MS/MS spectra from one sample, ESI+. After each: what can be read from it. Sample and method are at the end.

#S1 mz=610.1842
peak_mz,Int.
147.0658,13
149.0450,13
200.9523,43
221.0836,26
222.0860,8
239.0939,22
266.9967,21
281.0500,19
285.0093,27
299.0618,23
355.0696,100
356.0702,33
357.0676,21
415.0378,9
Low-mass fragments fit 149.0450 C5H9O5+, 147.0658 C6H11O4+. Retention 11.0 min.

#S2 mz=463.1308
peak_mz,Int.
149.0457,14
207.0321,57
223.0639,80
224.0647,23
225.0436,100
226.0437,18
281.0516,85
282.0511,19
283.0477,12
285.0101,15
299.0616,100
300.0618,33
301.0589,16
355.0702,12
Low-mass fragments fit 149.0457 C6H5N4O+. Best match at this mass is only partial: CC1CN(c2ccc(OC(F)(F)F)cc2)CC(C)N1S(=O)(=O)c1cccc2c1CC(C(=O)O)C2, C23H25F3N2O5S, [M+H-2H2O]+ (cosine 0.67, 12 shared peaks). Retention 7.7 min.

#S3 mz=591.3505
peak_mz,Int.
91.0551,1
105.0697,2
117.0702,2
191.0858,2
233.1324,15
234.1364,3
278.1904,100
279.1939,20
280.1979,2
Unknown. Retention 4.6 min.

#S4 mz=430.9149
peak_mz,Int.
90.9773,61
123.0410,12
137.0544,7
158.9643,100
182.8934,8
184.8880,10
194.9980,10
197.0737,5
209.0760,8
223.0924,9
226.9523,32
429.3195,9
Likely salt cluster ion: C6H6O12Na7+. Retention 9.5 min.

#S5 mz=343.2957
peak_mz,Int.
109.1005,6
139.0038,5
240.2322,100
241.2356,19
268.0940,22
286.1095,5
Ion formula probably C19H39N2O3+. The call may need more than this one scan. Retention 5.1 min.
Peak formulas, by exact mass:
  240.2322 = C15H30NO+
  109.1005 = C8H13+

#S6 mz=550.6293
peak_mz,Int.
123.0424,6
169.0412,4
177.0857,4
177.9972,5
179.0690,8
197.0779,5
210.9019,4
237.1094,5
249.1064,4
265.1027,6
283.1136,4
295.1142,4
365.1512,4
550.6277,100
Ion formula probably C38H80N+. Retention 8.3 min.

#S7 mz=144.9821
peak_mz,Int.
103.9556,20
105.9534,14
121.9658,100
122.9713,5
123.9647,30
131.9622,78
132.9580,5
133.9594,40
Likely inorganic or metal-containing ion. Retention 10.2 min.

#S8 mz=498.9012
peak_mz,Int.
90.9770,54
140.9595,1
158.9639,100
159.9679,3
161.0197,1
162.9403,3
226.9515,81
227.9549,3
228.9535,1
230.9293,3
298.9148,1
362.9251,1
Likely salt cluster ion: C7H3O10F6Na6+. Retention 0.2 min.

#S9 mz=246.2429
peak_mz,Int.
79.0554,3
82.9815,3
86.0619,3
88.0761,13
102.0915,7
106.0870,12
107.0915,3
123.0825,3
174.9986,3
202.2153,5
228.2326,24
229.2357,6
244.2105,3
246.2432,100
Ion C14H32NO2+, likely [M+H]+ of C14H31NO2; structure open. This scan alone may not settle the call. Retention 4.5 min.
Candidates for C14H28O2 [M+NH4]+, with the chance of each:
  Myristic acid, CCCCCCCCCCCCCC(=O)O (0.18)
  other (0.82)
Peak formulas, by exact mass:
  246.2432 = C14H32NO2+ precursor
  228.2326 = C14H30NO+ loss of H2O
  106.0870 = C4H12NO2+
  102.0915 = C5H12NO+
  88.0761 = C4H10NO+

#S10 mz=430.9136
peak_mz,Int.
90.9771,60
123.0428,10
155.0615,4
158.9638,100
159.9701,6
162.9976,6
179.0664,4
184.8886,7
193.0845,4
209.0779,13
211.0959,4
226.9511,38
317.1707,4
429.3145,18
Likely salt cluster ion: C6H6O12Na7+. Retention 10.0 min.

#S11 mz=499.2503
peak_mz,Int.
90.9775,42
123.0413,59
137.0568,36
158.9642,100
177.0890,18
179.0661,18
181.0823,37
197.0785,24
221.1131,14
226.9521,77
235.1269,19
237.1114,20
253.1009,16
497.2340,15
Ion formula probably C23H40NaO10+. Retention 10.1 min.

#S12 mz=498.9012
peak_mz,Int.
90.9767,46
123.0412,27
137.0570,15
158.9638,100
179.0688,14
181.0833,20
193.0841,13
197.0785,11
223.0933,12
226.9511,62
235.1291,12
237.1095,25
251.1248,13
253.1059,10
Likely salt cluster ion: C7H7O14Na8+. Retention 10.9 min.

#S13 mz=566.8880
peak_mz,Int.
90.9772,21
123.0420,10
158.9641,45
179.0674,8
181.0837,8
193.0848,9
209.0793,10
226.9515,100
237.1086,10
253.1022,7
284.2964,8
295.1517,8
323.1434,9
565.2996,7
Likely inorganic or metal-containing ion. This scan alone may not settle the call. Retention 11.2 min.

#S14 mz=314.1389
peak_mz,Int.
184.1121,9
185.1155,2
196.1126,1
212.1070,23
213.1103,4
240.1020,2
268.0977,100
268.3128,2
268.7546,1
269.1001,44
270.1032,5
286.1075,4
Likely Coumarin 314, CCOC(=O)c1cc2cc3c4c(c2oc1=O)CCCN4CCC3 (C18H19NO4, [M+H]+). Likely class: Coumarins and derivatives. Retention 5.5 min.
Candidates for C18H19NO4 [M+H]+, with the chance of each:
  Coumarin 314, CCOC(=O)c1cc2cc3c4c(c2oc1=O)CCCN4CCC3 (0.87)
  other (0.13)
Peak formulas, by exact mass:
  286.1075 = C16H16NO4+ loss of C2H4
  268.0977 = C16H14NO3+ loss of C2H6O
  212.1070 = C14H14NO+
  184.1121 = C13H14N+

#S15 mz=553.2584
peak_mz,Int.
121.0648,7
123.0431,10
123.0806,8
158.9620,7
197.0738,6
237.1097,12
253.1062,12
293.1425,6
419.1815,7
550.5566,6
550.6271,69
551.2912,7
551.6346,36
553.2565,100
Low-mass fragments fit 123.0806 C8H11O+, 121.0648 C8H9O+. Retention 8.1 min.

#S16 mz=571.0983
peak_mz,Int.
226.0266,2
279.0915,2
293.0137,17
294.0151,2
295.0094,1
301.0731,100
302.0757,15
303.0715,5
Candidate ion formulas, none certain: C29H19N2O11+ 0.08. Retention 2.8 min.

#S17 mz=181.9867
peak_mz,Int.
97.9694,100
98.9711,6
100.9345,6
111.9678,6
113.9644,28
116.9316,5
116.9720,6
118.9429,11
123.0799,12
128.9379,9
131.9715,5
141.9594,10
Likely inorganic or metal-containing ion. Retention 13.5 min.

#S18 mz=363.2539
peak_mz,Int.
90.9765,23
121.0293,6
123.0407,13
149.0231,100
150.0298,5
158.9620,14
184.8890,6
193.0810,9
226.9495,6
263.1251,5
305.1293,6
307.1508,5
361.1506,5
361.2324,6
Tentatively Diheptyl phthalate, CCCCCCCOC(=O)c1ccccc1C(=O)OCCCCCCC or a related isomer (C22H34O4, [M+H]+). Likely class: Benzene and substituted derivatives. Retention 8.7 min.
Candidates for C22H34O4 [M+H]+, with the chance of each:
  Diheptyl phthalate, CCCCCCCOC(=O)c1ccccc1C(=O)OCCCCCCC (0.54)
  Diisoheptyl phthalate, CC(C)CCCCOC(=O)c1ccccc1C(=O)OCCCCC(C)C (0.12)
  bis(2-ethylpentyl) benzene-1,2-dicarboxylate, CCCC(CC)COC(=O)c1ccccc1C(=O)OCC(CC)CCC (0.04)
  bis(2,4-dimethylpentan-3-yl) benzene-1,2-dicarboxylate, CC(C)C(OC(=O)c1ccccc1C(=O)OC(C(C)C)C(C)C)C(C)C (0.03)
  other (0.27)
Peak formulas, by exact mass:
  149.0231 = C8H5O3+
  121.0293 = C7H5O2+

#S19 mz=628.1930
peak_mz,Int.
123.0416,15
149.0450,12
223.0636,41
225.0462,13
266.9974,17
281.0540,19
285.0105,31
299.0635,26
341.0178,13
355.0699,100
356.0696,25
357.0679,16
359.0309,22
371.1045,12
Low-mass fragments fit 149.0450 C5H9O5+. Retention 9.0 min.

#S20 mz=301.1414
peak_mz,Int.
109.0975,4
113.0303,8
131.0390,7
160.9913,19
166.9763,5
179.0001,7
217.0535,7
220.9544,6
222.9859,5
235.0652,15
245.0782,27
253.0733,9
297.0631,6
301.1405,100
Ion C16H22NaO4+, likely [M+Na]+ of C16H22O4; structure open. Retention 6.9 min.

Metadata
MS platform: maXis
Study design: Gut microbiome cultures from fish were grown with seaweed and sampled at different times. The design compares early and late time points within experiments E3, E5 and E6, with extraction and resuspension blanks and a standard mix.
Run details: material: standard mix; run type: standard; method: maXis LC-MS/MS
Title: Seaweed Digestion Cultures
